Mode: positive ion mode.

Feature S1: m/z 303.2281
170.1538/82 = C10H20NO+ loss of C5H11NO3
180.1000/78
214.1797/681 = C12H24NO2+ loss of C3H7NO2
215.1842/100
216.1837/39
228.1097/43
242.1761/999 = C13H24NO3+ loss of C2H7NO
243.1799/138
244.1807/83
303.2271/279 = precursor
C15H31N2O4+; most likely C15H30N2O4 as [M+H]+. No structure assigned. This scan alone may not settle the call. RT 4.0 min.
Structure candidates for C15H30N2O4 [M+H]+, most likely first: CCCCCCCC(=O)NCCN(CCO)CCC(=O)O (0.39); other (0.61)

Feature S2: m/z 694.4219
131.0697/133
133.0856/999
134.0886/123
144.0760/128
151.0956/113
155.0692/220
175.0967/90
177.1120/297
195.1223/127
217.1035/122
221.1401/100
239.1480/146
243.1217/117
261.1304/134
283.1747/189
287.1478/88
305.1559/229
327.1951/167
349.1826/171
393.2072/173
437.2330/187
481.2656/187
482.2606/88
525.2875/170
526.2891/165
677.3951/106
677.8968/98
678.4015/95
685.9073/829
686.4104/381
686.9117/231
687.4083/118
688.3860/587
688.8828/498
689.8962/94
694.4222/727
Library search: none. No formula scored well. Precursor loses NH3 to 677.3951. Low-mass fragments fit 144.0760 C5H10N3O2+. RT 4.1 min.

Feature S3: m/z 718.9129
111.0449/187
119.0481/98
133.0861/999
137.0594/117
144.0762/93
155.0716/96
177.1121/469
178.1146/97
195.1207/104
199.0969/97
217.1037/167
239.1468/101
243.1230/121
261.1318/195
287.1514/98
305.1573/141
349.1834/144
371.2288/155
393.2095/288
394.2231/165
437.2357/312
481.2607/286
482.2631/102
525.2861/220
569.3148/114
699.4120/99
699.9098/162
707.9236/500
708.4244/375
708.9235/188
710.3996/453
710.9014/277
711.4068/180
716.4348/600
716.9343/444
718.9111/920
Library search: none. No formula scored well. Low-mass fragments fit 144.0762 C5H10N3O2+, 111.0449 C6H7O2+. RT 4.1 min.

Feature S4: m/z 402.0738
106.0651/73
107.0724/24
108.0840/20
122.0593/22
123.0624/17
134.0468/22
135.0556/661
136.0755/235 = C8H10NO+
145.0593/15
149.0356/14
153.0094/52
177.1141/18
180.1019/14
181.0066/103
185.0631/14
190.0442/20
204.0633/128
205.0710/110
206.0787/14
220.0575/111
221.0617/20
222.0730/258
223.0771/18
238.0969/51
255.0982/31 = C14H14F3O+ loss of C2HN3O3S
268.0269/63
338.1097/115 = C16H15F3N3O2+ loss of O2S
339.1177/19
402.0737/999 = precursor
[M+H]+ of C16H14F3N3O4S, probably Cc1c(OCC(F)(F)F)ccnc1CS(=O)(=O)c1nc2ccc(O)cc2[nH]1. Class: Benzimidazoles. RT 4.2 min.
Structure candidates for C16H14F3N3O4S [M+H]+, most likely first: Cc1c(OCC(F)(F)F)ccnc1CS(=O)(=O)c1nc2ccc(O)cc2[nH]1 (0.70); Cc1c(OCC(F)(F)F)cc[n+]([O-])c1CS(=O)(=O)c1nc2ccccc2[nH]1 (0.04); other (0.26)

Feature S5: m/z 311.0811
92.0497/17
93.0557/18 = C3H9O3+
107.0842/19
108.0447/146 = C6H6NO+
109.0467/30
125.0557/20 = C2H9N2O4+ loss of C10H6N2S
126.0679/12
127.0501/30 = C5H7N2O2+ loss of C7H8N2O2S
141.0560/17
143.1074/23
144.1000/34
147.0667/15
154.0620/66 = C6H8N3O2+ (*Nc1cc(OC)nc(OC)n1)
155.0664/26
156.0114/167 = C6H6NO2S+ (*S(=O)(=O)c1ccc(N)cc1)
156.0776/444 = C6H10N3O2+ (*Nc1cc(OC)nc(OC)n1)
157.0130/22
157.0462/30
157.0790/44
159.0850/23
173.0573/34
174.0865/14
218.0257/13
229.0714/20 = C11H9N4O2+ loss of CH6O2S
230.0781/42
245.1025/89 = C12H13N4O2+ loss of H2O2S
251.1276/30
253.1406/34
311.0814/999 = precursor
[M+H]+ of C12H14N4O4S, probably Sulfadimethoxine, COc1cc(NS(=O)(=O)c2ccc(N)cc2)nc(OC)n1. Class: Benzene and substituted derivatives. RT 4.2 min.
Structure candidates for C12H14N4O4S [M+H]+, most likely first: Sulfadimethoxine, COc1cc(NS(=O)(=O)c2ccc(N)cc2)nc(OC)n1 (0.76); sulphamoprine, COc1cc(OC)nc(NS(=O)(=O)c2ccc(N)cc2)n1 (0.09); Sulfadoxine, COc1ncnc(NS(=O)(=O)c2ccc(N)cc2)c1OC (0.05); other (0.10)

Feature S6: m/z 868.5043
133.0863/19 = C6H13O3+
373.1888/14 = C21H27NO5+•
440.1756/16 = C17H30NO12+
441.1803/19 = C24H27NO7+•
865.3900/15
868.5052/999 = precursor
Ion formula probably C45H74NO15+. RT 4.2 min.

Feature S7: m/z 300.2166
111.1317/16
139.1115/69 = C9H15O+ loss of C7H15NO3
140.1132/23
144.1021/55 = C7H14NO2+ loss of C9H16O2
145.1022/27 = C11H13+ loss of C5H17NO4
171.0586/26
241.1428/237 = C13H21O4+ loss of C3H9N
242.1434/39
252.0798/25
257.1251/17
258.2513/18
300.2166/999 = precursor
C16H30NO4+; most likely C16H29NO4 as [M+H]+. No structure assigned. Class: Fatty Acyls. RT 4.3 min.

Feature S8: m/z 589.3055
164.0703/46 = C9H10NO2+
269.1284/26
297.1224/31
343.1683/999 = C24H23O2+
343.7736/39
344.1700/575 = C14H24N4O6+•
345.1721/59
464.2196/76
465.2240/58 = C28H33O6+ loss of C5H8N4
466.2323/43 = C26H32N3O5+ loss of C7H9NO
467.2407/42
587.2864/58
589.3050/801 = precursor
[M+H]+ of C33H40N4O6; best candidate, uncertain: C=CC1=C(C)C(CC2=NC(=Cc3[nH]c(CC4NC(=O)C(C)=C4CC)c(C)c3CCC(=O)O)C(CCC(=O)O)=C2C)NC1=O. Class: Tetrapyrroles and derivatives. RT 4.4 min.
Structure candidates for C33H40N4O6 [M+H]+, most likely first: C=CC1=C(C)C(CC2=NC(=Cc3[nH]c(CC4NC(=O)C(C)=C4CC)c(C)c3CCC(=O)O)C(CCC(=O)O)=C2C)NC1=O (0.59); other (0.41)

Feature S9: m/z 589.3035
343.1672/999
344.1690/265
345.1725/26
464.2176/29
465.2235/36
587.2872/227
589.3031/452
[M+H]+ of C33H40N4O6; best candidate, uncertain: C=CC1=C(C)C(CC2=NC(=Cc3[nH]c(CC4NC(=O)C(C)=C4CC)c(C)c3CCC(=O)O)C(CCC(=O)O)=C2C)NC1=O. Class: Tetrapyrroles and derivatives. RT 4.4 min.
Structure candidates for C33H40N4O6 [M+H]+, most likely first: C=CC1=C(C)C(CC2=NC(=Cc3[nH]c(CC4NC(=O)C(C)=C4CC)c(C)c3CCC(=O)O)C(CCC(=O)O)=C2C)NC1=O (0.59); other (0.41)

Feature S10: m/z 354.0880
106.0644/54 = C7H8N+
107.0695/27
119.0594/313 = C7H7N2+ (*c1nc2ccccc2[nH]1)
122.0606/40 = C7H8NO+
136.0756/70 = C8H10NO+
147.1102/37
152.0172/63 = C7H6NOS+
204.0624/74
205.0694/51
208.0862/32 = C13H10N3+ loss of C3H5F3OS
211.1497/37
222.0753/28
236.0355/766
237.0354/71
237.0892/39 = C14H12F3+ loss of C2H3N3OS
238.0350/46
238.0957/66
252.1100/33
294.2070/28
297.1038/31
321.1079/132 = C16H14F3N3O+•
354.0887/999 = precursor
[M+H]+ of C16H14F3N3OS, probably Cc1c(OCC(F)(F)F)ccnc1CSc1nc2ccccc2[nH]1. Class: Benzimidazoles. RT 4.4 min.
Structure candidates for C16H14F3N3OS [M+H]+, most likely first: Cc1c(OCC(F)(F)F)ccnc1CSc1nc2ccccc2[nH]1 (0.81); other (0.19)

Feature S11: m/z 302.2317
103.0742/6
129.0755/8
141.1282/11 = C9H17O+ loss of C7H15NO3
144.1014/21 = C7H14NO2+ loss of C9H18O2
162.1134/7
164.0678/5
180.1018/7
243.1595/174 = C13H23O4+ loss of C3H9N
244.1622/28
302.2333/999 = precursor
Likely the lipid CAR 9:0 (C16H31NO4, [M+H]+). RT 4.5 min.

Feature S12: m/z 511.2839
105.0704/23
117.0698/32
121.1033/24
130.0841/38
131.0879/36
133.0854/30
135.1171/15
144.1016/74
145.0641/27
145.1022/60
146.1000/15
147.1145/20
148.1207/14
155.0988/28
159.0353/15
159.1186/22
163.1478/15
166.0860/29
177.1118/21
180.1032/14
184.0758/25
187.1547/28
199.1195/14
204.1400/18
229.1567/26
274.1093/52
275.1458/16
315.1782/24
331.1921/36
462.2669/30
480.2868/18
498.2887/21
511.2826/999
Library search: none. No formula scored well. Low-mass fragments fit 163.1478 C12H19+, 145.1022 C11H13+, 135.1171 C10H15+, 117.0698 C9H9+, 105.0704 C8H9+. RT 4.5 min.

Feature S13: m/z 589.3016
102.0673/135
124.0803/74
133.0859/253
146.0956/63 = C10H12N+
155.0989/238
164.1039/62
168.1066/73
177.1107/305
190.1191/118 = C7H16N3O3+
199.1246/108
212.1334/57
221.1381/125
243.1513/93
265.1660/83
309.1871/66 = C21H25O2+
333.1809/65 = C18H25N2O4+
343.1653/110 = C19H23N2O4+
344.1713/75
346.1902/89 = C22H24N3O+
348.2058/90 = C22H26N3O+
349.2047/61
392.1989/69
393.2009/47 = C20H29N2O6+ loss of C13H12N2
405.1973/65
406.2114/66 = C24H28N3O3+ loss of C9H13NO3
407.2163/64 = C21H31N2O6+ loss of C12H10N2
421.2361/206
422.2396/49
462.1997/125 = C26H28N3O5+ loss of C7H13NO
463.2053/89
464.2164/644 = C26H30N3O5+ loss of C7H11NO
465.2206/387 = C30H29N2O3+ loss of C3H12N2O3
466.2307/328 = C26H32N3O5+ loss of C7H9NO
467.2366/152
587.2849/264
589.3005/999 = precursor
Ion formula probably C33H41N4O6+. Class: Tetrapyrroles and derivatives. RT 4.7 min.
Structure candidates for C33H40N4O6 [M+H]+, most likely first: C=CC1=C(C)C(CC2=NC(=Cc3[nH]c(CC4NC(=O)C(C)=C4CC)c(C)c3CCC(=O)O)C(CCC(=O)O)=C2C)NC1=O (0.40); other (0.60)

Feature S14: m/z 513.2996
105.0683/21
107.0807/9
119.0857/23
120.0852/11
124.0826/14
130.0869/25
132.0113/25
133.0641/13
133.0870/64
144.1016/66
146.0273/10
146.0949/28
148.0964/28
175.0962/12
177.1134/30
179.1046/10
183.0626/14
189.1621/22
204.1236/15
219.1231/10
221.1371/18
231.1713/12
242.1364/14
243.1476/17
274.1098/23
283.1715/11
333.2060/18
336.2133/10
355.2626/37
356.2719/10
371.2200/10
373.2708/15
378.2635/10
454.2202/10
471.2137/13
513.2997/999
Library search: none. No formula scored well. Low-mass fragments fit 148.0964 C6H14NO3+, 130.0869 C6H12NO2+, 119.0857 C9H11+, 107.0807 C3H11N2O2+. RT 4.7 min.

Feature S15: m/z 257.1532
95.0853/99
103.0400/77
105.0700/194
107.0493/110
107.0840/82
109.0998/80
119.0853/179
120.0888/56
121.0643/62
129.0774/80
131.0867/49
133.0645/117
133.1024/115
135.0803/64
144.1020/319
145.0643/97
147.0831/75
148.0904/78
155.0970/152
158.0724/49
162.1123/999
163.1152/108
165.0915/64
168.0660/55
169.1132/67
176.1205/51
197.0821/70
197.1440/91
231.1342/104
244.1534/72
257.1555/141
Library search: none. No formula scored well. Low-mass fragments fit 119.0853 C9H11+, 105.0700 C8H9+, 95.0853 C7H11+. RT 4.7 min.

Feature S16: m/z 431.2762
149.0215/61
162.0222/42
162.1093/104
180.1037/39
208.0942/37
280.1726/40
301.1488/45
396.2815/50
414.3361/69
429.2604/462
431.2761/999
Ion formula probably C24H40NaO5+. This scan alone may not settle the call. RT 4.7 min.

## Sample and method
Organism: Homo sapiens
Instrument: maXis
Study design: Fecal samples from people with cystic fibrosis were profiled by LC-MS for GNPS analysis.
Run details: clinical group: cystic fibrosis; material: feces
Project: CF Fecal study
Keywords: cystic fibrosis, fecal
